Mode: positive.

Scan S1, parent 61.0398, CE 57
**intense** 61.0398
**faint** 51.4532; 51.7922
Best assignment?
Best ion formula, uncertain: CH5N2O+. May be an in-source fragment. RT 342 s.

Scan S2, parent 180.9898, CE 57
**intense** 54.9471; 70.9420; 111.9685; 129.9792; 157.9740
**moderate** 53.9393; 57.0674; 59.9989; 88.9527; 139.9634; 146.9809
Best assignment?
Likely inorganic or metal-containing ion. RT 355 s.

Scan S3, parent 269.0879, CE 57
**intense** 137.0459 [C5H5N4O+]
**faint** 58.1878; 60.0639; 77.2166; 88.6544; 110.0349 [C4H4N3O+]; 148.7357
Which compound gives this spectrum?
The ion is C10H13N4O5+. RT 366 s.
Chance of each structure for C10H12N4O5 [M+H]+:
  Inosine, O=c1nc[nH]c2c1ncn2C1OC(CO)C(O)C1O: 0.44
  Allopurinol riboside, OCC1OC(n2ncc3c(O)ncnc32)C(O)C1O: 0.04
  something else: 0.52

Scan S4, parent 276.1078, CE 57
**intense** 96.0443 [C5H6NO+]; 138.0549 [C7H8NO2+]; 186.0760 [C8H12NO4+ loss of C3H6O3]
**moderate** 84.0443 [C4H6NO+]; 98.0599 [C5H8NO+]; 126.0549 [C6H8NO2+]; 144.0655 [C6H10NO3+]; 168.0653 [C8H10NO3+]; 276.1078 [C11H18NO7+ precursor]
**faint** 53.0387 [C4H5+]; 69.0335 [C4H5O+]; 81.0334 [C5H5O+]; 97.0284 [C5H5O2+]; 109.0283 [C6H5O2+]
Which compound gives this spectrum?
[M+H-H2O]+ of C11H19NO8, probably N-Acetylmuramic Acid, CC(=O)NC1C(O)OC(CO)C(O)C1OC(C)C(=O)O. Class: Organooxygen compounds. RT 368 s.
Chance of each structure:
  N-Acetylmuramic Acid, CC(=O)NC1C(O)OC(CO)C(O)C1OC(C)C(=O)O as [M+H-H2O]+: 0.76
  CC(O)=NC1C2OCC(O2)C(O)C1OC(C)C(=O)O as [M+H]+: 0.13
  something else: 0.11

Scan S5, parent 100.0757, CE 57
**intense** 100.0757 [C5H10NO+ precursor]
**moderate** 58.0289 [C2H4NO+ loss of C3H6]
**faint** 53.1658; 65.3040; 69.0335 [C4H5O+ loss of CH5N]; 88.7820
What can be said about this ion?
The ion is C5H10NO+. RT 410 s.

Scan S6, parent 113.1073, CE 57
**intense** 113.1074 [C6H13N2+ precursor]
**faint** 70.0654 [C4H8N+ loss of C2H5N]; 84.0808 [C5H10N+ loss of CH3N]; 92.0983
Annotation?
Likely formula C6H12N2 ([M+H]+, ion C6H13N2+). The spectrum may be mixed. RT 419 s.
Chance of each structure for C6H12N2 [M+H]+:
  1,4-Diazabicyclo[2.2.2]octane, C1CN2CCN1CC2: 0.27
  something else: 0.73

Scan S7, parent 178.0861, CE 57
**intense** 178.0862 [C10H12NO2+ precursor]
**faint** 77.0384 [C6H5+]; 79.0540 [C6H7+ loss of C4H5NO2]; 88.0215; 104.0498 [C7H6N+ loss of C3H6O2]; 117.0568 [C8H7N+•]; 124.0758 [C7H10NO+ loss of C3H2O]; 124.9516; 132.0443 [C8H6NO+ loss of C2H6O]; 132.0808 [C9H10N+ loss of CH2O2]; 134.0963 [C9H12N+ loss of CO2]; 168.0650
Identity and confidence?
The ion is C10H12NO2+. RT 420 s.

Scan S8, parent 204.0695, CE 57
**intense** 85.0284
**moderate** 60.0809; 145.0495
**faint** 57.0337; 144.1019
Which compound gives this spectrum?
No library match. No formula scored well. Fragments with one fitting formula: 85.0284 C4H5O2+, 60.0809 C3H10N+. The spectrum may be mixed. RT 421 s.

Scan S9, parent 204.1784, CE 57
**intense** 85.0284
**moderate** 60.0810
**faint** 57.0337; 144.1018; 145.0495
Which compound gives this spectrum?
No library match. No formula scored well. Fragments with one fitting formula: 60.0810 C3H10N+. The spectrum may be mixed. RT 421 s.

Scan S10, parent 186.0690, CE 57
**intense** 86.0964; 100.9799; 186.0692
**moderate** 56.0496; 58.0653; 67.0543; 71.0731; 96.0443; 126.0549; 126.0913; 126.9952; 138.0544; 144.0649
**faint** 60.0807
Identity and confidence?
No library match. No formula scored well. Losses from the precursor: C3H9N to 126.9952. Fragments with one fitting formula: 126.0913 C7H12NO+, 96.0443 C5H6NO+, 86.0964 C5H12N+, 67.0543 C5H7+, 60.0807 C3H10N+, 58.0653 C3H8N+, 56.0496 C3H6N+. RT 424 s.

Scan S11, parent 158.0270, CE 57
**intense** 53.0388 [C4H5+]; 66.0422; 95.0492 [C6H7O+ loss of HNOS]; 105.0448; 112.1031; 141.0005 [C6H5O2S+ loss of NH3]
**moderate** 51.0232 [C4H3+]; 60.0748; 61.0811; 77.0387 [C6H5+ loss of H3NO2S]; 107.0864; 141.0820
**faint** 50.0154; 81.0337 [C5H5O+ loss of CH3NOS]
What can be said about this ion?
The ion is C6H8NO2S+. Class: Benzene and substituted derivatives. This scan alone may not settle the call. The spectrum may be mixed. RT 441 s.

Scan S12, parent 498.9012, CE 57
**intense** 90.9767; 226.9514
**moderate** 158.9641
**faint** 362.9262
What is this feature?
Reads as salt cluster ion (C7H3O10F6Na6+). RT 448 s.

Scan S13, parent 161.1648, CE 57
**intense** 72.0808 [C4H10N+ loss of C4H11NO]; 116.1070 [C6H14NO+ loss of C2H7N]
**moderate** 161.1647 [C8H21N2O+ precursor]
**faint** 56.0496; 57.0575; 70.0652 [C4H8N+ loss of C4H13NO]; 84.0443; 90.9768; 92.9810
What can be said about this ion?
[M+H]+ of C8H20N2O; best candidate, uncertain: 2-[2-(dimethylamino)ethoxy]-N,N-dimethylethanamine, CN(C)CCOCCN(C)C. Class: Organonitrogen compounds. RT 456 s.
Chance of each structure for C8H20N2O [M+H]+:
  2-[2-(dimethylamino)ethoxy]-N,N-dimethylethanamine, CN(C)CCOCCN(C)C: 0.66
  something else: 0.34

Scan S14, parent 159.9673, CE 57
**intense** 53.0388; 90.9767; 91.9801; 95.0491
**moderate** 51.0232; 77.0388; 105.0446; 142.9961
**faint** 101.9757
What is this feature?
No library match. No formula scored well. The spectrum may be mixed. RT 471 s.

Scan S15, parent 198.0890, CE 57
**intense** 55.0544 [C4H7+]; 57.0701 [C4H9+]; 69.0699 [C5H9+]; 83.0856 [C6H11+]; 86.0964 [C5H12N+]; 112.9998 [CH6O4P+ loss of C5H11N]; 139.0156 [C3H8O4P+ loss of C3H9N]; 198.0896 [C6H17NO4P+ precursor]
**moderate** 79.0544 [C6H7+]; 81.0698 [C6H9+]; 93.0700; 95.0854; 97.1015; 100.0761 [C5H10NO+ loss of CH7O3P]
What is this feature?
Best ion formula, uncertain: C6H17NO4P+. The call may need more than this one scan. The spectrum may be mixed. RT 478 s.
Chance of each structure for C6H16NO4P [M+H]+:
  2-[hydroxy(methoxy)phosphoryl]oxyethyl-trimethylazanium, COP(=O)([O-])OCC[N+](C)(C)C: 0.30
  something else: 0.70

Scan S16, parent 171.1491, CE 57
**intense** 55.0546 [C4H7+]; 72.0445 [C3H6NO+ loss of C6H13N]; 89.0709 [C3H9N2O+ loss of C6H10]; 171.1493 [C9H19N2O+ precursor]
**moderate** 83.0857 [C6H11+ loss of C3H8N2O]
What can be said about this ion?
Likely formula C9H18N2O ([M+H]+, ion C9H19N2O+). RT 478 s.
Chance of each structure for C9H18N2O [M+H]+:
  3-Cyclohexyl-1,1-dimethylurea, CN(C)C(=O)NC1CCCCC1: 0.28
  something else: 0.72

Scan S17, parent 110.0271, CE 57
**intense** 92.0164 [C2H6NOS+ loss of H2O]; 110.0272 [C2H8NO2S+ precursor]
**moderate** 78.0054
Best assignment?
[M+H]+ of C2H7NO2S; best candidate, uncertain: Hypotaurine, NCCS(=O)O. This scan alone may not settle the call. RT 484 s.
Chance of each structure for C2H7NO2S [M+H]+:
  Hypotaurine, NCCS(=O)O: 0.62
  something else: 0.38

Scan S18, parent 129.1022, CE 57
**intense** 83.0604 [C4H7N2+ loss of C2H6O]
**moderate** 56.0497 [C3H6N+ loss of C3H7NO]; 112.0995; 129.1023 [C6H13N2O+ precursor]
Best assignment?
Likely formula C6H12N2O ([M+H]+, ion C6H13N2O+). The spectrum may be mixed. RT 492 s.

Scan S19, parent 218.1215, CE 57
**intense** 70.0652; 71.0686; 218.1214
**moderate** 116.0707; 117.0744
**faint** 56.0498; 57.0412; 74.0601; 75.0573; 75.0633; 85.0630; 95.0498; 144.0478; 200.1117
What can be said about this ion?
Likely formula C9H16N2O4 ([M+H]+, ion C9H17N2O4+). Class: Carboxylic acids and derivatives. The selected precursor is its M+1 isotope peak. RT 494 s.

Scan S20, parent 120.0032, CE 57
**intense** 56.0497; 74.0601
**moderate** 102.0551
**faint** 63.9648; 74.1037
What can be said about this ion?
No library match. No formula scored well. The spectrum may be mixed. RT 503 s.

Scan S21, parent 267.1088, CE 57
**intense** 84.0445 [C4H6NO+]; 110.0713 [C5H8N3+]; 249.0984 [C11H13N4O3+ loss of H2O]; 267.1089 [C11H15N4O4+ precursor]
**moderate** 56.0497 [C3H6N+]; 83.0605 [C4H7N2+]; 93.0448 [C5H5N2+]; 95.0602 [C5H7N2+]; 156.0770 [C6H10N3O2+]; 176.0818 [C9H10N3O+ loss of C2H5NO3]; 221.1033 [C10H13N4O2+ loss of CH2O2]
**faint** 81.0446 [C4H5N2+]; 82.0525; 166.0604
Annotation?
[M+H]+ of C11H14N4O4; a weak lead is O=C1CCC(C(=O)NC(Cc2cnc[nH]2)C(=O)O)N1 or something close to it. Class: Carboxylic acids and derivatives. RT 513 s.
Chance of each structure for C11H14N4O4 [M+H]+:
  O=C1CCC(C(=O)NC(Cc2cnc[nH]2)C(=O)O)N1: 0.62
  something else: 0.38

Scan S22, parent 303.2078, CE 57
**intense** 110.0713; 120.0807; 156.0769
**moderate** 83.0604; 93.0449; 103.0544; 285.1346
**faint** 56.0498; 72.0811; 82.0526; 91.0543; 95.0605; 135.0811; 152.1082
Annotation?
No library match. No formula scored well. Fragments with one fitting formula: 120.0807 C8H10N+, 110.0713 C5H8N3+, 103.0544 C8H7+, 95.0605 C5H7N2+, 93.0449 C5H5N2+, 91.0543 C7H7+, 83.0604 C4H7N2+, 56.0498 C3H6N+. RT 516 s.

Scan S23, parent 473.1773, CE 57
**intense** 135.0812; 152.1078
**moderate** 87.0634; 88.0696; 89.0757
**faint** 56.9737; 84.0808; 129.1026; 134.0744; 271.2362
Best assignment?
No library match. No formula scored well. Fragments with one fitting formula: 129.1026 C6H13N2O+, 84.0808 C5H10N+. RT 518 s.

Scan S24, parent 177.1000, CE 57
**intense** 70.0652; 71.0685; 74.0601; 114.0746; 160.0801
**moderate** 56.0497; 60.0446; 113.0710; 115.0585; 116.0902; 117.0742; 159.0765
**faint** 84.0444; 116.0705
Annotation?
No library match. No formula scored well. Fragments with one fitting formula: 113.0710 C5H9N2O+, 74.0601 C3H8NO+, 70.0652 C4H8N+, 60.0446 C2H6NO+, 56.0497 C3H6N+. The spectrum may be mixed. RT 529 s.

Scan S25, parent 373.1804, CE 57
**intense** 198.0851 [C6H13N3NaO3+]
**moderate** 70.0648 [C4H8N+]; 113.0021; 115.9981 [C3H2NO4+]; 168.0587
What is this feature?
[2M+Na]+ of C6H13N3O3, probably Citrulline, NC(=O)NCCCC(N)C(=O)O. Class: Carboxylic acids and derivatives. Another ion of the same compound would help confirm this. RT 530 s.

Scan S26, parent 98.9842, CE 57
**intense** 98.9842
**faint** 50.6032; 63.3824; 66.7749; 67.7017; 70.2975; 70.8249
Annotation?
The ion is H4O4P+. May be an in-source fragment. RT 538 s.

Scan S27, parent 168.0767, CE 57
**intense** 95.0604 [C5H7N2+ loss of C2H3NO2]; 168.0768 [C7H10N3O2+ precursor]
**faint** 68.0495 [C4H6N+]; 81.0446; 107.0603; 124.0869 [C6H10N3+ loss of CO2]
Which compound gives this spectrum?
[M+H]+ of C7H9N3O2, probably Spinacine, O=C(O)C1Cc2[nH]cnc2CN1. Class: Carboxylic acids and derivatives. RT 539 s.
Chance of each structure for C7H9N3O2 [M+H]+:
  Spinacine, O=C(O)C1Cc2[nH]cnc2CN1: 0.86
  something else: 0.14

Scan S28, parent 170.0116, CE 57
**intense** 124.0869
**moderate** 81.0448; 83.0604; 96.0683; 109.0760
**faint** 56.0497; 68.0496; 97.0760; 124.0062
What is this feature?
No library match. No formula scored well. Fragments with one fitting formula: 81.0448 C4H5N2+. The spectrum may be mixed. RT 540 s.

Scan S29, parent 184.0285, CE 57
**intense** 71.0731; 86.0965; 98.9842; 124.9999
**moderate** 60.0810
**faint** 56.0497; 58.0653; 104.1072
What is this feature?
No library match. No formula scored well. Fragments with one fitting formula: 60.0810 C3H10N+, 58.0653 C3H8N+, 56.0497 C3H6N+. The spectrum may be mixed. RT 547 s.

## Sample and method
Sample origin: Homo sapiens; Rickettsia parkeri
MS platform: Thermo Q Exactive HF hybrid Orbitrap
Study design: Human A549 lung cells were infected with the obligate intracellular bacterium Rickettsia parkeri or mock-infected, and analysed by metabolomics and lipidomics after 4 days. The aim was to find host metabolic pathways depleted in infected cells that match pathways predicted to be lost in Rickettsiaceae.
Time: 4 days
Material: A549 cells
Strain: A549
Treatment: Rickettsia parkeri infection
This injection: genotype: Rickettsia parkeri & human
Data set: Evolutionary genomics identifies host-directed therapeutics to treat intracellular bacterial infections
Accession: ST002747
